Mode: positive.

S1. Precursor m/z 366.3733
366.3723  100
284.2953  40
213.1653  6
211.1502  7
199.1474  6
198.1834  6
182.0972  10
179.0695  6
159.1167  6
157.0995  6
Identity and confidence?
Ion formula C24H48NO+; adduct and structure open. This scan alone may not settle the call. Retention 378 s.

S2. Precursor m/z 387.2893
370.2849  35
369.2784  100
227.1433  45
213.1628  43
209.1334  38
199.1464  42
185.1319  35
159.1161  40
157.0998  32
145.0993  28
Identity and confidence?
Likely Cholic Acid, Methyl Ester, COC(=O)CCC(C)C1CCC2C3C(O)CC4CC(O)CCC4(C)C3CC(O)C12C or a close isomer (C25H42O5, [M+H-2H2O]+). Class: Steroids and steroid derivatives. (p = 0.89). Retention 381 s.
Chance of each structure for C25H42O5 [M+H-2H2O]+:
Cholic Acid, Methyl Ester, COC(=O)CCC(C)C1CCC2C3C(O)CC4CC(O)CCC4(C)C3CC(O)C12C, p=0.43
none of these, p=0.57
Fragment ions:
370.2849: C25H38O2+•
369.2784: C25H37O2+ (H2O lost)
213.1628: C16H21+
199.1464: C15H19+
185.1319: C14H17+
159.1161: C12H15+
157.0998: C12H13+

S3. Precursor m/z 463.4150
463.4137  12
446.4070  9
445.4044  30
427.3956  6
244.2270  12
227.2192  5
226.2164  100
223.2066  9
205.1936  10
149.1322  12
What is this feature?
Ion formula C30H55O3+; adduct and structure open. Some main peaks are unassigned, so the spectrum may be mixed. Retention 400 s.

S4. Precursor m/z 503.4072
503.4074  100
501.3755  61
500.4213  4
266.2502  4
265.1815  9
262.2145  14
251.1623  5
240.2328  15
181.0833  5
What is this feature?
Ion formula C30H56NaO4+; adduct and structure open. Another ion of the same compound would help confirm this. Retention 404 s.

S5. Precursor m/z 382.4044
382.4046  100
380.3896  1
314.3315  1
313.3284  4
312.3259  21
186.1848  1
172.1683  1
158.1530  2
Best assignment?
Likely amylamine-C20:0, CCCCCCCCCCCCCCCCCCCC(=O)NCCCCC or a close isomer (C25H51NO, [M+H]+). Class: Fatty Acyls. (p = 0.84). Retention 406 s.
Chance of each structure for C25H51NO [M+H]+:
amylamine-C20:0, CCCCCCCCCCCCCCCCCCCC(=O)NCCCCC, p=0.23
CCCCCCCCCCCCCCCCCCCC(=O)NCC(C)CC (in silico), p=0.05
CCCCCCCCCCCCCCCCCCCC(=O)NCCC(C)C (in silico), p=0.03
none of these, p=0.69
Fragment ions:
382.4046: C25H52NO+ precursor
312.3259: C20H42NO+ (C5H10 lost)
172.1683: C10H22NO+
158.1530: C9H20NO+

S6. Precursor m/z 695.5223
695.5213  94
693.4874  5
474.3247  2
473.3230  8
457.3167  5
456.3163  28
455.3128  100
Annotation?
Likely CCCCCCCCC=CCCCCCCCC(=O)OC1CCC2(C)C(C1)CC(O)C1C2CC(O)C2(C)C(C(C)CCC(=O)O)CCC12 or a close isomer (C42H72O6, [M+Na]+). Class: Steroids and steroid derivatives. Another ion of the same compound would help confirm this. (p = 0.80). Retention 404 s.

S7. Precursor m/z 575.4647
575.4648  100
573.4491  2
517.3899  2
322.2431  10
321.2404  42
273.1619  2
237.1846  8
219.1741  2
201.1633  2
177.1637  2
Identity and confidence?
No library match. Formula candidates: C34H64NaO5+ (score 0.09, explains 58%). Retention 399 s.

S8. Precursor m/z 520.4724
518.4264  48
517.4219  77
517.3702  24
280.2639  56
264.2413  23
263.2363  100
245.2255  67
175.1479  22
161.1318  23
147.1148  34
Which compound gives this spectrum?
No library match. No confident formula. Small ions: 161.1318 C12H17+. Retention 415 s.

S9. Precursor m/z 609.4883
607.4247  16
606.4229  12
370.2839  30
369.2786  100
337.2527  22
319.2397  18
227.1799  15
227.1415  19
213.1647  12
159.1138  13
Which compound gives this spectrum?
Ion formula C40H65O4+; adduct and structure open. Retention 382 s.

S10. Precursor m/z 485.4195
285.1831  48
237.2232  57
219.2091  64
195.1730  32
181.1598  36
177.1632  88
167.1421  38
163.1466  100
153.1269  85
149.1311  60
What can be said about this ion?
Ion formula probably C29H57O5+. This scan alone may not settle the call. (p = 0.78). Retention 382 s.
Fragment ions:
219.2091: C16H27+
195.1730: C13H23O+
177.1632: C13H21+
167.1421: C11H19O+
163.1466: C12H19+
153.1269: C10H17O+
149.1311: C11H17+

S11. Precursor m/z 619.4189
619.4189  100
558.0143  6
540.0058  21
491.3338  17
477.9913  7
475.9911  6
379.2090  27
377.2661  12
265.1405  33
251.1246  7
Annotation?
Ion formula probably C34H60NaO8+. (p = 0.60). Retention 392 s.
Chance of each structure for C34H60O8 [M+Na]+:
CCC(C(=O)C(C)C(O)C(C)C1OC(CC(=O)OC)C(C)CC1C)C1OC(CC)(C2CCC(O)(CC)C(C)O2)CC1C, p=0.16
none of these, p=0.84
Fragment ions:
619.4189: C34H60NaO8+ precursor
379.2090: C21H31O6+
377.2661: C23H37O4+
265.1405: C13H22NaO4+
251.1246: C12H20NaO4+

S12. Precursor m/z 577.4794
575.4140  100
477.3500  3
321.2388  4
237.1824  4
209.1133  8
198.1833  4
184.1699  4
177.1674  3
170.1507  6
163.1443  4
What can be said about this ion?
Ion formula C34H66NaO5+; adduct and structure open. Another ion of the same compound would help confirm this. Some main peaks are unassigned, so the spectrum may be mixed. Retention 417 s.

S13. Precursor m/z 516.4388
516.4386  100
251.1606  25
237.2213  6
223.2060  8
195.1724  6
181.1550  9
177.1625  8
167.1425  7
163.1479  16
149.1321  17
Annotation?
Ion C31H59NNaO3+, likely [M+Na]+ of C31H59NO3; structure open. Another ion of the same compound would help confirm this. (p = 0.71). Retention 410 s.
Fragment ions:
516.4386: C31H59NNaO3+ precursor
251.1606: C13H24NaO3+
237.2213: C16H29O+
181.1550: C10H22NaO+
177.1625: C13H21+
167.1425: C11H19O+
163.1479: C12H19+
149.1321: C11H17+

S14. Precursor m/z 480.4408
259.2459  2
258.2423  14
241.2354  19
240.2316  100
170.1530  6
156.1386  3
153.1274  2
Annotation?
Ion formula probably C30H58NO3+. (p = 0.75). Retention 385 s.
Fragment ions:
258.2423: C15H32NO2+
240.2316: C15H30NO+
170.1530: C10H20NO+

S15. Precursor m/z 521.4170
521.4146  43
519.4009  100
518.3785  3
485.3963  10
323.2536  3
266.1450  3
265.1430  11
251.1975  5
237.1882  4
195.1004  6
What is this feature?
Ion formula probably C30H58NaO5+. Retention 384 s.

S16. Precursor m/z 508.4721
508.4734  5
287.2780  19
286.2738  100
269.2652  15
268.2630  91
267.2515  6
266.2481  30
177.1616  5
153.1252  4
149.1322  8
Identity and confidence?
Ion formula probably C32H62NO3+. This scan alone may not settle the call. (p = 0.73). Retention 410 s.
Fragment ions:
508.4734: C32H62NO3+ precursor
286.2738: C17H36NO2+
268.2630: C17H34NO+
149.1322: C11H17+

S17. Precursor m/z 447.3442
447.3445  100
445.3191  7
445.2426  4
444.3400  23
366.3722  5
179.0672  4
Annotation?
Ion formula probably C26H48NaO4+. Retention 397 s.

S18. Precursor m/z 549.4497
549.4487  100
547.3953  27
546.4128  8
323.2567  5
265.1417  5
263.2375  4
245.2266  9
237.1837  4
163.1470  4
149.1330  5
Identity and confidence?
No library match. No confident formula. Small ions: 163.1470 C12H19+. Retention 412 s.

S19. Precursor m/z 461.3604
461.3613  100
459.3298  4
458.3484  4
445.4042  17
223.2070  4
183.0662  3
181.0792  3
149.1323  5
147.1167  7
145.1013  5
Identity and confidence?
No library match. No confident formula. Small ions: 149.1323 C11H17+, 147.1167 C11H15+. Retention 380 s.

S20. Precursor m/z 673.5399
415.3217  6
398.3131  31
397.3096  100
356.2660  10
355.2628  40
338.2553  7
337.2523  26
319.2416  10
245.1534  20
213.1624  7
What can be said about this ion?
Likely CCCCCCCCC=CCCCCCCCC(=O)OC1CCC2(C)C(C1)CC(O)C1C2CC(O)C2(C)C(C(C)CCC(=O)O)CCC12 or a close isomer (C42H72O6, [M+H]+). Class: Steroids and steroid derivatives. (p = 0.85). Retention 403 s.
Chance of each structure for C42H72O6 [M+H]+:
CCCCCCCCC=CCCCCCCCC(=O)OC1CCC2(C)C(C1)CC(O)C1C2CC(O)C2(C)C(C(C)CCC(=O)O)CCC12, p=0.10
CCCCC=CCCCCCCCCC(=O)OC1CCC2(C)C(C1)CC(O)C1C2CC(O)C2(C)C(C(C)CCC(=O)OC(C)C)CCC12 (in silico), p=0.06
none of these, p=0.84
Fragment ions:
397.3096: C27H41O2+
355.2628: C24H35O2+
337.2523: C24H33O+
319.2416: C24H31+
245.1534: C16H21O2+
213.1624: C16H21+

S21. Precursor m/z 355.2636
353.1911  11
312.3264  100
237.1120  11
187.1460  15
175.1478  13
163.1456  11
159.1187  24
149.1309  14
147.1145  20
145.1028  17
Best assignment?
Ion formula C24H35O2+; adduct and structure open. This scan alone may not settle the call. Retention 379 s.

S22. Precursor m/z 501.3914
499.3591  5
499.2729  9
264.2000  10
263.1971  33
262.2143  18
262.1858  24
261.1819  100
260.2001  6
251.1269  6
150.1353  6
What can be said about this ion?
[M+Na]+ of C30H54O4; a weak lead is 3-hydroxy lauric acid-C18:2, CCCCCC=CCC=CCCCCCCCC(=O)OC(CCCCCCCCC)CC(=O)O or something close to it. Class: Fatty Acyls. Another ion of the same compound would help confirm this. (p = 0.67). Retention 386 s.
Fragment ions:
263.1971: C15H28NaO2+
261.1819: C15H26NaO2+

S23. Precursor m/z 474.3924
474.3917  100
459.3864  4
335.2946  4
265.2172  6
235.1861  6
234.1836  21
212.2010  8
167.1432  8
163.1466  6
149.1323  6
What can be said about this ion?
A weak lead: Cer 28:2;O2, C28H53NO3, [M+Na]+. Another ion of the same compound would help confirm this. (p = 0.70). Retention 386 s.
Fragment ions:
474.3917: C28H53NNaO3+ precursor
234.1836: C15H24NO+
212.2010: C13H26NO+
167.1432: C11H19O+
163.1466: C12H19+
149.1323: C11H17+

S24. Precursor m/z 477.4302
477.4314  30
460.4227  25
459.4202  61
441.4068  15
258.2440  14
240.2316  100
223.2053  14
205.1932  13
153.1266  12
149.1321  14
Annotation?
Ion formula probably C31H57O3+. Retention 415 s.

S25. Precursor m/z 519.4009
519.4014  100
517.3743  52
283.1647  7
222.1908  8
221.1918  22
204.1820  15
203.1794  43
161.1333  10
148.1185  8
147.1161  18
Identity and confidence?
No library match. No confident formula. Small ions: 147.1161 C11H15+. Retention 387 s.

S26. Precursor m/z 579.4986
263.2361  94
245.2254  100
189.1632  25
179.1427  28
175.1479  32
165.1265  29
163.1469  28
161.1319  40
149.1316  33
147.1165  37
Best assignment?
[M+H]+ of C36H66O5; a weak lead is CCCCCCC(O)CC=CCCCCCCCC(=O)OC(CC=CCCCCCCCC(=O)O)CCCCCC or something close to it. Class: Fatty Acyls. (p = 0.52). Retention 381 s.
Chance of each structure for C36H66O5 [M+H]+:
CCCCCCC(O)CC=CCCCCCCCC(=O)OC(CC=CCCCCCCCC(=O)O)CCCCCC, p=0.10
CCCCCCC(CC=CCCCCCCCC(=O)O)OC(CC=CCCCCCCCC(=O)O)CCCCCC, p=0.07
CCCCCC=CCC(CCCCCCCCC(=O)O)OC(CC=CCCCCC)CCCCCCCCC(=O)O, p=0.05
10-[(Z)-10-hydroxyoctadec-12-enoyl]oxyoctadec-12-enoic acid, CCCCCC=CCC(O)CCCCCCCCC(=O)OC(CC=CCCCCC)CCCCCCCCC(=O)O, p=0.04
CCCCCC=CCCC(CCCCCCCC(=O)O)OC(CCC=CCCCCC)CCCCCCCC(=O)O, p=0.03
none of these, p=0.71
Fragment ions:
263.2361: C18H31O+
245.2254: C18H29+
189.1632: C14H21+
179.1427: C12H19O+
175.1479: C13H19+
165.1265: C11H17O+
163.1469: C12H19+
161.1319: C12H17+
149.1316: C11H17+
147.1165: C11H15+

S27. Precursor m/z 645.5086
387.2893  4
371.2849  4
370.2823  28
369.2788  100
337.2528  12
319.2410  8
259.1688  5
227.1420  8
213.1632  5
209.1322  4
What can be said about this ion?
Ion C40H69O6+, likely [M+H]+ of C40H68O6; structure open. Retention 380 s.

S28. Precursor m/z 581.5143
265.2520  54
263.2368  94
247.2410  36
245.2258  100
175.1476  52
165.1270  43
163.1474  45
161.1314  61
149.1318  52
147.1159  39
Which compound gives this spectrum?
[M+H]+ of C36H68O5; a weak lead is 12-(12-hydroxyoctadecanoyloxy)octadec-9-enoic acid, CCCCCCC(O)CCCCCCCCCCC(=O)OC(CC=CCCCCCCCC(=O)O)CCCCCC or something close to it. Class: Fatty Acyls. (p = 0.52). Retention 398 s.
Chance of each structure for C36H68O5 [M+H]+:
12-(12-hydroxyoctadecanoyloxy)octadec-9-enoic acid, CCCCCCC(O)CCCCCCCCCCC(=O)OC(CC=CCCCCCCCC(=O)O)CCCCCC, p=0.37
10-[(E)-17-carboxyheptadec-6-en-9-yl]oxyoctadecanoic acid, CCCCCC=CCC(CCCCCCCCC(=O)O)OC(CCCCCCCC)CCCCCCCCC(=O)O, p=0.07
none of these, p=0.56
Fragment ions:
265.2520: C18H33O+
263.2368: C18H31O+
247.2410: C18H31+
245.2258: C18H29+
175.1476: C13H19+
165.1270: C11H17O+
163.1474: C12H19+
161.1314: C12H17+
149.1318: C11H17+
147.1159: C11H15+

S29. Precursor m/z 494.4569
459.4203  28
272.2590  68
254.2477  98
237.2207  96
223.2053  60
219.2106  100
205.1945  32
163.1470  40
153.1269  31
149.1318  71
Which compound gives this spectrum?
Ion formula probably C31H60NO3+. (p = 0.64). Retention 409 s.
Fragment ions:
254.2477: C16H32NO+
237.2207: C16H29O+
223.2053: C15H27O+
219.2106: C16H27+
205.1945: C15H25+
163.1470: C12H19+
153.1269: C10H17O+
149.1318: C11H17+

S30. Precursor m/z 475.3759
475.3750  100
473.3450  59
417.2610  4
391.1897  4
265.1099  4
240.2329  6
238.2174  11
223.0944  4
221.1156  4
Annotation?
Ion formula C28H52NaO4+; adduct and structure open. This scan alone may not settle the call. Retention 398 s.

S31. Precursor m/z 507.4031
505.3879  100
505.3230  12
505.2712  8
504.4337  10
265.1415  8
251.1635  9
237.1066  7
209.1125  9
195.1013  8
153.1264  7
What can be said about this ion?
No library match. Formula candidates: C31H55O5+ (score 0.26, explains 39%). Small ions: 153.1264 C10H17O+. Retention 388 s.

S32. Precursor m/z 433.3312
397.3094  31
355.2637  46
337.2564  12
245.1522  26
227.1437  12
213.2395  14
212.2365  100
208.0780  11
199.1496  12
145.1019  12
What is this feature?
Ion formula probably C27H45O4+. This spectrum alone may not be enough to confirm it. Retention 404 s.

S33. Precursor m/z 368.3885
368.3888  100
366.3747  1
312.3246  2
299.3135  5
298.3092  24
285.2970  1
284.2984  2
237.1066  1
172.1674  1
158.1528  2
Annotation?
Ion C24H50NO+, likely [M+H]+ of C24H49NO; structure open. Class: Fatty Acyls. This scan alone may not settle the call. (p = 0.91). Retention 389 s.
Fragment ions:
368.3888: C24H50NO+ precursor
312.3246: C20H42NO+ (C4H8 lost)
298.3092: C19H40NO+ (C5H10 lost)
158.1528: C9H20NO+

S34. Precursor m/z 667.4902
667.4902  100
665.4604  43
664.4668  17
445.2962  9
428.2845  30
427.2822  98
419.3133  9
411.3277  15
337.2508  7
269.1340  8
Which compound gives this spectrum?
Ion formula probably C40H68NaO6+. This scan alone may not settle the call. Retention 385 s.

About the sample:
Mass spectrometer: maXis
Preparation in this study: Chemically synthesized acyl ester mixtures; LC-MS/MS on Bruker maXis HD Q-ToF, Kinetex polar C18 column, water/acetonitrile with 0.1% formic acid gradient, positive mode.
Run type: standard
Material: synthetic acyl ester mixture with fatty acid C15:1
Method: LC-MS/MS, maXis Q-ToF, positive mode
Project: Synthetic mixtures of acyl esters
Keywords: acyl esters, lipid
